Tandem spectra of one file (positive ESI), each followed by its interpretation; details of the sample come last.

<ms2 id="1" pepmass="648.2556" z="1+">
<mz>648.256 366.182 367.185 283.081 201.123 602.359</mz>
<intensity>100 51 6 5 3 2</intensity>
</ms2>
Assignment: Formula candidates: C34H38N3O10+ (85% of fragment height). RT = 178 s

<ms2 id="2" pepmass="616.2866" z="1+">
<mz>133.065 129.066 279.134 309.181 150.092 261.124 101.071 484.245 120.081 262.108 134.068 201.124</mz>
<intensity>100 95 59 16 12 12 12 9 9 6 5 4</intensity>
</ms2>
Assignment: Fragments with one fitting formula: 150.092 C9H12NO+, 129.066 C5H9N2O2+, 120.081 C8H10N+, 101.071 C4H9N2O+. RT = 185 s

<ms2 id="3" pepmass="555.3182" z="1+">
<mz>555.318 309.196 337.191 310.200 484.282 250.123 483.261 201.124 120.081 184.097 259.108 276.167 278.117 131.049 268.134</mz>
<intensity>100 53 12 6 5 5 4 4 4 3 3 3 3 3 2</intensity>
<ann>"C30H43N4O6+ precursor" "C20H25N2O+" "C21H25N2O2+" "" "C27H38N3O5+" "C17H16NO+" "C26H35N4O5+" "C9H17N2O3+" "C8H10N+" "C9H14NO3+" "C14H15N2O3+" "" "C18H16NO2+" "C9H7O+" "C17H18NO2+"</ann>
</ms2>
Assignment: Best ion formula, uncertain: C30H43N4O6+. Estimated probability 0.63. RT = 193 s

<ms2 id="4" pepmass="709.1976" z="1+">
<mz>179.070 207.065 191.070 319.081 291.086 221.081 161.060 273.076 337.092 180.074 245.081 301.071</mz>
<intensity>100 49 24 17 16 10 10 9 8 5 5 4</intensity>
<ann>"C10H11O3+" "C11H11O4+" "C11H11O3+" "C16H15O7+" "C15H15O6+" "C12H13O4+" "C10H9O2+" "C15H13O5+" "C16H17O8+" "" "C14H13O4+" "C16H13O6+"</ann>
</ms2>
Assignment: Best ion formula, uncertain: C32H37O18+. Estimated probability 0.57. RT = 180 s

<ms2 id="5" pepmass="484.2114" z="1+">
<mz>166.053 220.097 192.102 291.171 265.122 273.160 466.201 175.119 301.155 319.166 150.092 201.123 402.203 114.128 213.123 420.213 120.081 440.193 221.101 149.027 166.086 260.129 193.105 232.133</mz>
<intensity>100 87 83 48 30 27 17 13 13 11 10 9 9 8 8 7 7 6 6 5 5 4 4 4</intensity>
<ann>"C5H12NO3S+" "C12H14NO3+" "C11H14NO2+" "C16H23N2O3+" "" "C16H21N2O2+" "C22H32N3O6S+" "" "C17H21N2O3+" "C17H23N2O4+" "C9H12NO+" "C9H17N2O3+" "C21H28N3O5+" "C7H16N+" "C10H17N2O3+" "C21H30N3O6+" "C8H10N+" "" "" "C5H9O3S+" "C9H12NO2+" "C15H18NO3+" "" "C14H18NO2+"</ann>
</ms2>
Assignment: Best ion formula, uncertain: C22H34N3O7S+. Likely class: Carboxylic acids and derivatives. Estimated probability 0.57. RT = 179 s

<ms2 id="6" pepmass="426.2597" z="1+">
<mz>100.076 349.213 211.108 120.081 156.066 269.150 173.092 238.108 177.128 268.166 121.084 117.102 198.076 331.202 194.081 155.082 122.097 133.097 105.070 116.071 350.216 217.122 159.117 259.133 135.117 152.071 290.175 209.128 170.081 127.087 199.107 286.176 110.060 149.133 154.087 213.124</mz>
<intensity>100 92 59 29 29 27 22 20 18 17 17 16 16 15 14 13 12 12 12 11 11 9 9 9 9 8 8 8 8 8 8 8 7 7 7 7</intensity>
<ann>"C5H10NO+" "C19H29N2O4+" "C10H15N2O3+" "C8H10N+" "C7H10NO3+" "C13H21N2O4+" "C7H13N2O3+" "C12H16NO4+" "C12H17O+" "C13H22N3O3+" "" "C5H13N2O+" "C9H12NO4+" "C19H27N2O3+" "C10H12NO3+" "C7H11N2O2+" "C8H12N+" "C5H13N2O2+" "C8H9+" "C5H10NO2+" "" "C14H17O2+" "C12H15+" "" "C10H15+" "C8H10NO2+" "C17H24NO3+" "C11H17N2O2+" "C8H12NO3+" "C6H11N2O+" "C9H15N2O3+" "C13H24N3O4+" "C6H8NO+" "C11H17+" "C8H12NO2+" "C10H17N2O3+"</ann>
</ms2>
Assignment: Best ion formula, uncertain: C21H36N3O6+. Estimated probability 0.57. RT = 172 s

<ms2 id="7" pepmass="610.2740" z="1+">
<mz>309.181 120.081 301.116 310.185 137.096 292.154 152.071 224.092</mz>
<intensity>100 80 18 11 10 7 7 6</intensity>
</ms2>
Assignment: Fragments with one fitting formula: 137.096 C9H13O+, 120.081 C8H10N+. Possible markers: 120.081 (phenylalanine immonium). RT = 187 s

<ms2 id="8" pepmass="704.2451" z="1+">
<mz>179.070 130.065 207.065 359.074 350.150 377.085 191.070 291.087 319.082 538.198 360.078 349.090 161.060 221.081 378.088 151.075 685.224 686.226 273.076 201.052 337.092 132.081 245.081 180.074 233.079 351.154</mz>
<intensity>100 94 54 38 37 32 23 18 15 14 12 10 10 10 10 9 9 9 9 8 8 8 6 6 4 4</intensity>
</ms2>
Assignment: Fragments with one fitting formula: 132.081 C9H10N+, 130.065 C9H8N+. Possible markers: 130.065 (indole methylene). RT = 180 s

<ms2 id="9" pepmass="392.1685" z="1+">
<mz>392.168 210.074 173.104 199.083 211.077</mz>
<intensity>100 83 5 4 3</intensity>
<ann>"C18H27NNaO7+ precursor" "C8H13NNaO4+" "" "" ""</ann>
</ms2>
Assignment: C18H27NNaO7+; most likely C18H27NO7 as [M+Na]+. No structure assigned. This ion alone may not settle the call. Estimated probability 0.78. RT = 195 s

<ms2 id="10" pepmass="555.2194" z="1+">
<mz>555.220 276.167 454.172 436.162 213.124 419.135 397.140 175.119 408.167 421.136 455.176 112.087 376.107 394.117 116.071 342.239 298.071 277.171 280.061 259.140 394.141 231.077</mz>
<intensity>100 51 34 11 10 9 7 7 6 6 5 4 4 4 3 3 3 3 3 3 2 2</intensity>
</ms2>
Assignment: Formula candidates: C26H31N6O8+ (92% of fragment height). Fragments with one fitting formula: 116.071 C5H10NO2+, 112.087 C5H10N3+. RT = 188 s

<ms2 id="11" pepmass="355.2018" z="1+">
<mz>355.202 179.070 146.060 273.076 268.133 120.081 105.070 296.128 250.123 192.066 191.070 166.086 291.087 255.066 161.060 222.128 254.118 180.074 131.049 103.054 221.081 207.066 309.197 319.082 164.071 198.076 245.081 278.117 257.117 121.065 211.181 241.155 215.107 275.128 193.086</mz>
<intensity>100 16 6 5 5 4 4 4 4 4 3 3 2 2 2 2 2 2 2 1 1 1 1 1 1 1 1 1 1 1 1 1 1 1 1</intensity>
<ann>"C21H27N2O3+ precursor" "C10H11O3+" "C9H8NO+" "" "C17H18NO2+" "C8H10N+" "C8H9+" "C18H18NO3+" "C17H16NO+" "C10H10NO3+" "C11H11O3+" "C9H12NO2+" "" "" "C10H9O2+" "C16H16N+" "C16H16NO2+" "" "C9H7O+" "C8H7+" "" "" "C20H25N2O+" "" "C9H10NO2+" "" "" "C18H16NO2+" "C16H17O3+" "C8H9O+" "" "C12H21N2O3+" "C14H15O2+" "" "C11H13O3+"</ann>
</ms2>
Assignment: Best ion formula, uncertain: C21H27N2O3+. Estimated probability 0.81. RT = 178 s

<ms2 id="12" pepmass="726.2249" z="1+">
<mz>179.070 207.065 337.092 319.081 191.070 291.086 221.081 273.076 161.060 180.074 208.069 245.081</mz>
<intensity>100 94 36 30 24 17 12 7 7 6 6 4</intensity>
<ann>"C10H11O3+" "C11H11O4+" "C16H17O8+" "C16H15O7+" "C11H11O3+" "C15H15O6+" "C12H13O4+" "C15H13O5+" "C10H9O2+" "" "" "C14H13O4+"</ann>
</ms2>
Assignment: Best ion formula, uncertain: C32H40NO18+. Estimated probability 0.54. RT = 180 s

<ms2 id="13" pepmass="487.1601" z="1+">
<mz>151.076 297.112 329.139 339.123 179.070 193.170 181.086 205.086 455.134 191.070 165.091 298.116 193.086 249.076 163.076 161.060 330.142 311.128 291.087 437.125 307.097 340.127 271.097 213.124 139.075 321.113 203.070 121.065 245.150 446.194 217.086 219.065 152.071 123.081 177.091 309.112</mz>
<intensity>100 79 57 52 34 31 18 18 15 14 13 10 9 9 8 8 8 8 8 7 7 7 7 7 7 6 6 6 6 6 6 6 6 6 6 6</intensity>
<ann>"C9H11O2+" "C18H17O4+" "C19H21O5+" "C20H19O5+" "C10H11O3+" "" "C10H13O3+" "C12H13O3+" "C24H23O9+" "C11H11O3+" "C10H13O2+" "" "C11H13O3+" "C13H13O5+" "C10H11O2+" "C10H9O2+" "" "C19H19O4+" "C15H15O6+" "C24H21O8+" "C19H15O4+" "" "C16H15O4+" "" "C8H11O2+" "C20H17O4+" "C12H11O3+" "C8H9O+" "" "" "C13H13O3+" "C12H11O4+" "" "C8H11O+" "C11H13O2+" "C19H17O4+"</ann>
</ms2>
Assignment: Best ion formula, uncertain: C25H27O10+. Estimated probability 0.62. RT = 182 s

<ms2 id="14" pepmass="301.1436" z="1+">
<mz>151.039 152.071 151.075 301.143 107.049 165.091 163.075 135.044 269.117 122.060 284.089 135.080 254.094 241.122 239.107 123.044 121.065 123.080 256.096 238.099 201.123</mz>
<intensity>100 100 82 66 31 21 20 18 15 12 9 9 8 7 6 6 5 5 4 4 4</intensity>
<ann>"C8H7O3+" "" "C9H11O2+" "C18H21O4+ precursor" "C7H7O+" "C10H13O2+" "C10H11O2+" "C8H7O2+" "C17H17O3+" "" "" "C9H11O+" "" "C16H17O2+" "C16H15O2+" "C7H7O2+" "C8H9O+" "C8H11O+" "" "" ""</ann>
</ms2>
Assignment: Best ion formula, uncertain: C18H21O4+. Estimated probability 0.70. RT = 181 s

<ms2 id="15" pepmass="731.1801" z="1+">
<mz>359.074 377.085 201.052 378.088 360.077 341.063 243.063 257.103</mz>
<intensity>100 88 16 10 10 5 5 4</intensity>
<ann>"C16H16NaO8+" "C16H18NaO9+" "C10H10NaO3+" "" "" "C16H14NaO7+" "C12H12NaO4+" "C12H17O6+"</ann>
</ms2>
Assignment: Best ion formula, uncertain: C32H36NaO18+. Estimated probability 0.71. RT = 180 s

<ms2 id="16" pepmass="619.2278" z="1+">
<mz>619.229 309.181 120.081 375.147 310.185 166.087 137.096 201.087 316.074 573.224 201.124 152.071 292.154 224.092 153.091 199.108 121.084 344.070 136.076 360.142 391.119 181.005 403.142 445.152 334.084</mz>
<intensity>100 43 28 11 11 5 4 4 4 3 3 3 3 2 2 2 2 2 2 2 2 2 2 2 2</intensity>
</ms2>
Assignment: Fragments with one fitting formula: 152.071 C8H10NO2+, 136.076 C8H10NO+, 120.081 C8H10N+. Possible markers: 120.081 (phenylalanine immonium). RT = 186 s

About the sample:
Sample origin: Streptomyces sp.
MS platform: Q Exactive
Preparation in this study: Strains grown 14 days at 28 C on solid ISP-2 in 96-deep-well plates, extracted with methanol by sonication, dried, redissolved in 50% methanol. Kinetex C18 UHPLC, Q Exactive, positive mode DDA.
This injection: extract: methanol; method: C18 reversed phase, positive mode DDA, Q Exactive; medium: ISP-2 agar; material: culture extract; time: 14 days
Title: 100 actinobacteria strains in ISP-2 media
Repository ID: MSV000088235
